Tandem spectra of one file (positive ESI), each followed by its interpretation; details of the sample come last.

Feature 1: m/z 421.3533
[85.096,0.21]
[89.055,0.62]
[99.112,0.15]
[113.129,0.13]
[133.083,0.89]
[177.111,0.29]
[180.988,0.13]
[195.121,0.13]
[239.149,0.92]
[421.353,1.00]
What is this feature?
Ion formula C23H49O6+; adduct and structure open. This scan alone may not settle the call. RT 295 s.

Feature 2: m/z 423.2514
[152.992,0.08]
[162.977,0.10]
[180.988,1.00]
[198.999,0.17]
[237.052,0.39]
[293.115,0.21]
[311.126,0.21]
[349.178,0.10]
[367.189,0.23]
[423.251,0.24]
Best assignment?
[M+H]+ of C20H39O7P, probably dibutyl 2-dibutoxyphosphorylbutanedioate, CCCCOC(=O)CC(C(=O)OCCCC)P(=O)(OCCCC)OCCCC. RT 296 s.
Candidates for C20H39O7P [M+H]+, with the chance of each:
  0.76 dibutyl 2-dibutoxyphosphorylbutanedioate, CCCCOC(=O)CC(C(=O)OCCCC)P(=O)(OCCCC)OCCCC
  0.24 not listed
Peak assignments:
  423.251 C20H40O7P+ precursor
  367.189 C16H32O7P+ (C4H8 lost)
  349.178 C16H30O6P+ (C4H10O lost)
  311.126 C12H24O7P+
  293.115 C12H22O6P+
  237.052 C8H14O6P+
  198.999 C4H8O7P+
  180.988 C4H6O6P+
  162.977 C4H4O5P+

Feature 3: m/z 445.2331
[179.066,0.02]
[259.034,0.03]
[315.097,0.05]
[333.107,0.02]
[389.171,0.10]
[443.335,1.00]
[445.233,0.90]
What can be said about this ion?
Best ion formula, uncertain: C20H39NaO7P+. RT 296 s.

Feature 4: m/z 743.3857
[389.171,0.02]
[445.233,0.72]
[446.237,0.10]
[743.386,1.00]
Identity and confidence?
Unknown. RT 297 s.

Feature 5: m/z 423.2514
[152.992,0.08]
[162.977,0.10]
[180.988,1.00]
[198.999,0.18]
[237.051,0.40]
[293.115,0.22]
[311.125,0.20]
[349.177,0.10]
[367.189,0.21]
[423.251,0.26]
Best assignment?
[M+H]+ of C20H39O7P, probably dibutyl 2-dibutoxyphosphorylbutanedioate, CCCCOC(=O)CC(C(=O)OCCCC)P(=O)(OCCCC)OCCCC. RT 297 s.
Candidates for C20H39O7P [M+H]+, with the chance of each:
  0.76 dibutyl 2-dibutoxyphosphorylbutanedioate, CCCCOC(=O)CC(C(=O)OCCCC)P(=O)(OCCCC)OCCCC
  0.24 not listed
Peak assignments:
  423.251 C20H40O7P+ precursor
  367.189 C16H32O7P+ (C4H8 lost)
  349.177 C16H30O6P+ (C4H10O lost)
  311.125 C12H24O7P+
  293.115 C12H22O6P+
  237.051 C8H14O6P+
  198.999 C4H8O7P+
  180.988 C4H6O6P+
  162.977 C4H4O5P+

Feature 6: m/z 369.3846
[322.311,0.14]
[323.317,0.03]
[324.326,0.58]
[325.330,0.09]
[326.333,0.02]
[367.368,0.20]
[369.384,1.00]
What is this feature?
[M+H]+ of C23H48N2O; a weak lead is Stearamidopropyl dimethylamine, CCCCCCCCCCCCCCCCCC(=O)NCCCN(C)C or something close to it. Class: Fatty Acyls. RT 298 s.
Candidates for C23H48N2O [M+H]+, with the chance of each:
  0.68 Stearamidopropyl dimethylamine, CCCCCCCCCCCCCCCCCC(=O)NCCCN(C)C
  0.32 not listed
Peak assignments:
  369.384 C23H49N2O+ precursor
  324.326 C21H42NO+ (C2H7N lost)

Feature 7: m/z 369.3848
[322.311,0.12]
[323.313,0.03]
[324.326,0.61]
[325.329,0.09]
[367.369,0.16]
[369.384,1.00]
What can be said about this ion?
[M+H]+ of C23H48N2O; a weak lead is Stearamidopropyl dimethylamine, CCCCCCCCCCCCCCCCCC(=O)NCCCN(C)C or something close to it. Class: Fatty Acyls. RT 299 s.
Candidates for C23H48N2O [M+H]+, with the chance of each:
  0.68 Stearamidopropyl dimethylamine, CCCCCCCCCCCCCCCCCC(=O)NCCCN(C)C
  0.32 not listed
Peak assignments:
  369.384 C23H49N2O+ precursor
  324.326 C21H42NO+ (C2H7N lost)

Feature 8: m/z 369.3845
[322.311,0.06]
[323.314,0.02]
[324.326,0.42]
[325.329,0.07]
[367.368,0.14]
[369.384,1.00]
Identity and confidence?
[M+H]+ of C23H48N2O; a weak lead is Stearamidopropyl dimethylamine, CCCCCCCCCCCCCCCCCC(=O)NCCCN(C)C or something close to it. Class: Fatty Acyls. RT 300 s.
Candidates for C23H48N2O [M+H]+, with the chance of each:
  0.68 Stearamidopropyl dimethylamine, CCCCCCCCCCCCCCCCCC(=O)NCCCN(C)C
  0.32 not listed
Peak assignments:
  369.384 C23H49N2O+ precursor
  324.326 C21H42NO+ (C2H7N lost)

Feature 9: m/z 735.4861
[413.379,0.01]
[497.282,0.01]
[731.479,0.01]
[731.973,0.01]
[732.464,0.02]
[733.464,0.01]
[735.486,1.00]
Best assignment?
Ion formula C36H72NaO13+; adduct and structure open. Another ion of the same compound would help confirm this. RT 302 s.

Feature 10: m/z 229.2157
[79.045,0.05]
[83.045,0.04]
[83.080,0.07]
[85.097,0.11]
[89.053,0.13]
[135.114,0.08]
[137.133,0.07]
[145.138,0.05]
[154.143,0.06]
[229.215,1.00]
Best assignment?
Ion formula C14H29O2+; adduct and structure open. This scan alone may not settle the call. RT 306 s.

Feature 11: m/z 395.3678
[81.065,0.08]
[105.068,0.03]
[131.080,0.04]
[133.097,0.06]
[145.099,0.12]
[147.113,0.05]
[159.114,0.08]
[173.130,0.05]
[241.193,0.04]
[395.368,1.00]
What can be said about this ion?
Best ion formula, uncertain: C29H47+. This scan alone may not settle the call. RT 310 s.

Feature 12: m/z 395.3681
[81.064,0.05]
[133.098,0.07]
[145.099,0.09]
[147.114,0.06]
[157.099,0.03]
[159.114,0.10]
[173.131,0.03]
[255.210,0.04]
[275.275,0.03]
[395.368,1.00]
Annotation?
Best ion formula, uncertain: C29H47+. This scan alone may not settle the call. RT 313 s.

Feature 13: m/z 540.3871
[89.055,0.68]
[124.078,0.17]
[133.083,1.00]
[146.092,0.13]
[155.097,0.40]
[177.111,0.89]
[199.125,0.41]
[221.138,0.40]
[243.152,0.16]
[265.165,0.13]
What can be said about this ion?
Best ion formula, uncertain: C28H55NNaO7+. Another ion of the same compound would help confirm this. Some main peaks are unassigned, so the spectrum may be mixed. RT 330 s.

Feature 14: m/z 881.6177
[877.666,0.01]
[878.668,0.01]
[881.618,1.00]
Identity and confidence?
Ion formula C44H90NaO15+; adduct and structure open. Another ion of the same compound would help confirm this. RT 334 s.

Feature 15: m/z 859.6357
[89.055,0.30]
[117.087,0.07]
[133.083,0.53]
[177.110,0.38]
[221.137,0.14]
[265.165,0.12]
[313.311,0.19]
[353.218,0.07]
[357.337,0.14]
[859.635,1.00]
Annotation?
Best ion formula, uncertain: C44H91O15+. Another ion of the same compound would help confirm this. RT 334 s.
Peak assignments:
  859.635 C44H91O15+ precursor
  357.337 C22H45O3+
  353.218 C16H33O8+
  313.311 C20H41O2+
  265.165 C12H25O6+
  221.137 C10H21O5+

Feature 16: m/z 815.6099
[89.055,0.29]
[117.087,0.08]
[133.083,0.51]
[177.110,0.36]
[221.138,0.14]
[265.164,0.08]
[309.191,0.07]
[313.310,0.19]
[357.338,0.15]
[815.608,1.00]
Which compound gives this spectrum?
Best ion formula, uncertain: C42H87O14+. RT 335 s.
Peak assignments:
  815.608 C42H87O14+ precursor
  357.338 C22H45O3+
  313.310 C20H41O2+
  309.191 C14H29O7+
  265.164 C12H25O6+
  221.138 C10H21O5+

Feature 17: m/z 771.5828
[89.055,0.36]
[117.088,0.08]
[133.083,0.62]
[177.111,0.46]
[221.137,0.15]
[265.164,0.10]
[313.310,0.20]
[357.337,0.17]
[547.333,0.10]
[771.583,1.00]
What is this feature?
Ion C40H83O13+, likely [M+H]+ of C40H82O13; structure open. Class: Organooxygen compounds. RT 335 s.
Candidates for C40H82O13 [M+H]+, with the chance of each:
  0.27 CCCCCCCCCCCCCCCCOCCOCCOCCOCCOCCOCCOCCOCCOCCOCCOCCOCCO
  0.73 not listed
Peak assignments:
  771.583 C40H83O13+ precursor
  547.333 C24H51O13+
  357.337 C22H45O3+
  313.310 C20H41O2+
  265.164 C12H25O6+
  221.137 C10H21O5+

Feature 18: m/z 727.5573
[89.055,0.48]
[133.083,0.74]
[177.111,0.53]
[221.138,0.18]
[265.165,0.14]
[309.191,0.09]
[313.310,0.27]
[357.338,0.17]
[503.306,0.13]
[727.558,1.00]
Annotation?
Ion C38H79O12+, likely [M+H]+ of C38H78O12; structure open. Class: Organooxygen compounds. RT 337 s.
Candidates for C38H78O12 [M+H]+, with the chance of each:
  0.38 CCCCCCCCCCCCCCCCOCCOCCOCCOCCOCCOCCOCCOCCOCCOCCOCCO
  0.62 not listed
Peak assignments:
  727.558 C38H79O12+ precursor
  503.306 C22H47O12+
  357.338 C22H45O3+
  313.310 C20H41O2+
  309.191 C14H29O7+
  265.165 C12H25O6+
  221.138 C10H21O5+

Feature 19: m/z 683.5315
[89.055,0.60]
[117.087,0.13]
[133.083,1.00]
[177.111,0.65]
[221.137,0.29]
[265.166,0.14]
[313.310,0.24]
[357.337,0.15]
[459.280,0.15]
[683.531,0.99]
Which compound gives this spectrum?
Best ion formula, uncertain: C36H75O11+. This scan alone may not settle the call. RT 337 s.

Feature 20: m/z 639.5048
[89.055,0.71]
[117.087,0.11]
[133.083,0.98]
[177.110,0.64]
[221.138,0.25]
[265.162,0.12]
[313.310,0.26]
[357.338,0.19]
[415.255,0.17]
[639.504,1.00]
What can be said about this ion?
Best ion formula, uncertain: C34H71O10+. This scan alone may not settle the call. Some main peaks are unassigned, so the spectrum may be mixed. RT 338 s.

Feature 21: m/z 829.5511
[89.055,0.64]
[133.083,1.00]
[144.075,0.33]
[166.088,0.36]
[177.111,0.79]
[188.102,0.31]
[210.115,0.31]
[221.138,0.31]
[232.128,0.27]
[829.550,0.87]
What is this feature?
Best ion formula, uncertain: C48H79NO8P+. What was isolated is the M+1 isotope of that ion. RT 343 s.

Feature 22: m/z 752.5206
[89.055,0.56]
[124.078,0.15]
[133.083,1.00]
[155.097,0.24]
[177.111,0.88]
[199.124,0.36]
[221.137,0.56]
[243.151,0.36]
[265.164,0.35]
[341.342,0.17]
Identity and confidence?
Best ion formula, uncertain: C40H76NNaO8P+. Another ion of the same compound would help confirm this. RT 345 s.
Peak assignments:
  341.342 C22H45O2+

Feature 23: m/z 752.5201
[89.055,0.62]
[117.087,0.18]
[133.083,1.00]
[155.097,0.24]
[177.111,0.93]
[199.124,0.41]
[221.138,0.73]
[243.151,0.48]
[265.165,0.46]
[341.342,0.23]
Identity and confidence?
Best ion formula, uncertain: C40H76NNaO8P+. Another ion of the same compound would help confirm this. RT 345 s.
Peak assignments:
  341.342 C22H45O2+

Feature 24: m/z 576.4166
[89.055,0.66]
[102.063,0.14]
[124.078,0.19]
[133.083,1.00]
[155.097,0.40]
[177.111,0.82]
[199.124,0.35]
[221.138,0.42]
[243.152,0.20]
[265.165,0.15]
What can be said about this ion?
Best ion formula, uncertain: C30H58NO9+. The call may need more than this one scan. Some main peaks are unassigned, so the spectrum may be mixed. RT 351 s.

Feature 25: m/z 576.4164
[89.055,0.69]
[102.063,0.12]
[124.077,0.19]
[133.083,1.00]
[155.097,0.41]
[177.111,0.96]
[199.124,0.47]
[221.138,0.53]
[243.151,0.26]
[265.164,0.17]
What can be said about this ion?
Best ion formula, uncertain: C30H58NO9+. The call may need more than this one scan. Some main peaks are unassigned, so the spectrum may be mixed. RT 351 s.

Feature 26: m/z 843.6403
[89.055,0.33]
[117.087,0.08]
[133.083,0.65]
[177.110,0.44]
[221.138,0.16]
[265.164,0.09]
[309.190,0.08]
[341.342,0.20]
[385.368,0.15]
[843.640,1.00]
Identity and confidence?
Best ion formula, uncertain: C44H91O14+. RT 358 s.
Peak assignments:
  843.640 C44H91O14+ precursor
  385.368 C24H49O3+
  341.342 C22H45O2+
  309.190 C14H29O7+
  265.164 C12H25O6+
  221.138 C10H21O5+

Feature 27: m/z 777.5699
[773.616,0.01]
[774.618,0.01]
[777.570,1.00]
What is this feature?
Ion formula C40H82NaO12+; adduct and structure open. Another ion of the same compound would help confirm this. RT 359 s.

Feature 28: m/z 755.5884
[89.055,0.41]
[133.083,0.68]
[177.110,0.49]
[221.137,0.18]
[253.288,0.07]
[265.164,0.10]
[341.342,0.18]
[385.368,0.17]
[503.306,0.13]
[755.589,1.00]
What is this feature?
Ion formula C40H83O12+; adduct and structure open. Class: Organooxygen compounds. RT 359 s.
Peak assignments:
  755.589 C40H83O12+ precursor
  503.306 C22H47O12+
  385.368 C24H49O3+
  341.342 C22H45O2+
  265.164 C12H25O6+
  253.288 C18H37+
  221.137 C10H21O5+

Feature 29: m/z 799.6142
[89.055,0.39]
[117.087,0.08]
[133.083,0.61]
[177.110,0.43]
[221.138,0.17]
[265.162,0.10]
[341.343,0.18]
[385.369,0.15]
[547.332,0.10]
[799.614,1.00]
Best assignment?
Best ion formula, uncertain: C42H87O13+. RT 359 s.
Candidates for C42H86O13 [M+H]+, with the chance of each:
  0.38 CCCCCCCCCCCCCCCCCCOCCOCCOCCOCCOCCOCCOCCOCCOCCOCCOCCOCCO
  0.62 not listed
Peak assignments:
  799.614 C42H87O13+ precursor
  547.332 C24H51O13+
  385.369 C24H49O3+
  341.343 C22H45O2+
  265.162 C12H25O6+
  221.138 C10H21O5+

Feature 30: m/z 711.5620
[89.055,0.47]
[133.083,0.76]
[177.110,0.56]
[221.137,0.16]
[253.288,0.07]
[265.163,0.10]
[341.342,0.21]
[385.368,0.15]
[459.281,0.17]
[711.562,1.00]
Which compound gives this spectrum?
Ion C38H79O11+, likely [M+H]+ of C38H78O11; structure open. Class: Organooxygen compounds. RT 360 s.
Candidates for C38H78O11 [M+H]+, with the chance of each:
  0.44 CCCCCCCCCCCCCCCCCCOCCOCCOCCOCCOCCOCCOCCOCCOCCOCCO
  0.56 not listed
Peak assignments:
  711.562 C38H79O11+ precursor
  459.281 C20H43O11+
  385.368 C24H49O3+
  341.342 C22H45O2+
  265.163 C12H25O6+
  253.288 C18H37+

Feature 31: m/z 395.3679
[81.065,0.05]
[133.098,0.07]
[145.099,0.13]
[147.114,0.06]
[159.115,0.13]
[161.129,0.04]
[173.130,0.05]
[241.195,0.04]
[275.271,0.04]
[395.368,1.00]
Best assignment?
Best ion formula, uncertain: C29H47+. This scan alone may not settle the call. RT 360 s.

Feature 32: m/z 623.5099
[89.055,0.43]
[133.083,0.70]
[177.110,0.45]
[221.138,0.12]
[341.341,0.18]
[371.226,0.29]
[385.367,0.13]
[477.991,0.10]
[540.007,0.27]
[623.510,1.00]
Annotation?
Ion C34H71O9+, likely [M+H]+ of C34H70O9; structure open. RT 363 s.

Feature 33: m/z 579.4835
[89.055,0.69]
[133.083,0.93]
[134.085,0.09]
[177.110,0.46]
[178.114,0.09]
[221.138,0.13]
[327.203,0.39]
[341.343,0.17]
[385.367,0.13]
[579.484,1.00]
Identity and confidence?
Ion formula C32H67O8+; adduct and structure open. Some main peaks are unassigned, so the spectrum may be mixed. RT 363 s.

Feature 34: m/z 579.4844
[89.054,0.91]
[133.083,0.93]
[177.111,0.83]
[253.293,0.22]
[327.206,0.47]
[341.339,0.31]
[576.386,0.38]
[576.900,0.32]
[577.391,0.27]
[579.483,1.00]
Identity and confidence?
Ion C32H67O8+, likely [M+H]+ of C32H66O8; structure open. Some main peaks are unassigned, so the spectrum may be mixed. RT 365 s.

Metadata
Species: Homo sapiens
MS platform: maXis
Study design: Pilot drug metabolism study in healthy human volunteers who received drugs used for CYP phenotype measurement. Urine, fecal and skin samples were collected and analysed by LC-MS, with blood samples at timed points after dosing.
Material: skin
Clinical group: healthy
Data set: DrugMetabolism
